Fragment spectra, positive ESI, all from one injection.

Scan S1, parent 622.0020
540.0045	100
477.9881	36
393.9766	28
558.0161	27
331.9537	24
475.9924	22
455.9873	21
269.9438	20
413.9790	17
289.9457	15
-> Reads as inorganic or metal-containing ion. Retention 69 s.

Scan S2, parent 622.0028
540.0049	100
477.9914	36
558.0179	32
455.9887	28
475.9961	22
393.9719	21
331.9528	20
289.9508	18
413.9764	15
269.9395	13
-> Reads as inorganic or metal-containing ion. A better scan would help confirm this. Retention 97 s.

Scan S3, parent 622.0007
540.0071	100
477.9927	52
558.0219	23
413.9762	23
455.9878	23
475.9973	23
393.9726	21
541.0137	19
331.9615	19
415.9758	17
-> Reads as inorganic or metal-containing ion. A better scan would help confirm this. Retention 145 s.

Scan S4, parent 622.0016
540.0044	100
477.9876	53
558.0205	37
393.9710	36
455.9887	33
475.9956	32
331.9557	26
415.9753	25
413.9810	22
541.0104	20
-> Reads as inorganic or metal-containing ion. Retention 183 s.

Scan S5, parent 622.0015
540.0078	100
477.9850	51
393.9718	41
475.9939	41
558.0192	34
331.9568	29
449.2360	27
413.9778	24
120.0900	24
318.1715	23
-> Reads as inorganic or metal-containing ion. A better scan would help confirm this. Retention 224 s.

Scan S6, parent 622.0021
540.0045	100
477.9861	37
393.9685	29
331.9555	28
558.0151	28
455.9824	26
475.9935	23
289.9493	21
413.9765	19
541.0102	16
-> Reads as inorganic or metal-containing ion. A better scan would help confirm this. Retention 257 s.

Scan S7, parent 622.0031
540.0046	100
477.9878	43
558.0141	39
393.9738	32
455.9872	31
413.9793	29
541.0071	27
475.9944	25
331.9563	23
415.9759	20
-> Reads as inorganic or metal-containing ion. A better scan would help confirm this. Retention 298 s.

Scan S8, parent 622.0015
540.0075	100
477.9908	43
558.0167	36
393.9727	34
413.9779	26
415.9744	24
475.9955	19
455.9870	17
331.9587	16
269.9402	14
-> Reads as inorganic or metal-containing ion. A better scan would help confirm this. Retention 333 s.

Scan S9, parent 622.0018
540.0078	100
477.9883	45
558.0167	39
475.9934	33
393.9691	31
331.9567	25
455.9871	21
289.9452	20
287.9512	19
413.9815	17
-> Reads as inorganic or metal-containing ion. A better scan would help confirm this. Retention 375 s.

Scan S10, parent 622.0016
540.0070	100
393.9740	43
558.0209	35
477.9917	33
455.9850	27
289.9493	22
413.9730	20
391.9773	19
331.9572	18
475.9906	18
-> Reads as inorganic or metal-containing ion. A better scan would help confirm this. Retention 411 s.

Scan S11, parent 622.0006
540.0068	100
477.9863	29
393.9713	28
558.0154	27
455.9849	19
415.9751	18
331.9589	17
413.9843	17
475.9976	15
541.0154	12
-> Reads as inorganic or metal-containing ion. Retention 453 s.

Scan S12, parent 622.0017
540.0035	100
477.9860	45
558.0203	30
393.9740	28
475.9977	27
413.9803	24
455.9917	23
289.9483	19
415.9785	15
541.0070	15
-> Reads as inorganic or metal-containing ion. Retention 483 s.

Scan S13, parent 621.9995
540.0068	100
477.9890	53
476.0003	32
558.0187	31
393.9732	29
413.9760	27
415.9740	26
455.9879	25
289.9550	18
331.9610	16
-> Reads as inorganic or metal-containing ion. Retention 524 s.

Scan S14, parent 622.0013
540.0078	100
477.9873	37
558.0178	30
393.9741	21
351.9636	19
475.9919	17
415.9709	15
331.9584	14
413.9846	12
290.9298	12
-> Reads as inorganic or metal-containing ion. Retention 566 s.

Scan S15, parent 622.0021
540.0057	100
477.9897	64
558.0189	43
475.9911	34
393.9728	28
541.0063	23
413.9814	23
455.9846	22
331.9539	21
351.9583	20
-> Reads as inorganic or metal-containing ion. A better scan would help confirm this. Retention 595 s.

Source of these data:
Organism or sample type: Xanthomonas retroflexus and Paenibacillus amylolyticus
MS platform: microTOF LC
Study design: Two co-isolated soil bacteria, Xanthomonas retroflexus and Paenibacillus amylolyticus, were spotted on agar alone or side by side. Agar plugs across the colonies and the interaction zone were extracted and analysed by LC-MS/MS metabolomics at 24 and 48 hours to see how the interaction changes the local chemistry.
This injection: treatment: co-culture interaction zone; medium: 50% tryptic soy agar; extract: pooled methanol, butanol and ethyl acetate; time: 48 h
Title: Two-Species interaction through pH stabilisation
Keywords: Metabolomics, Bacteria
Repository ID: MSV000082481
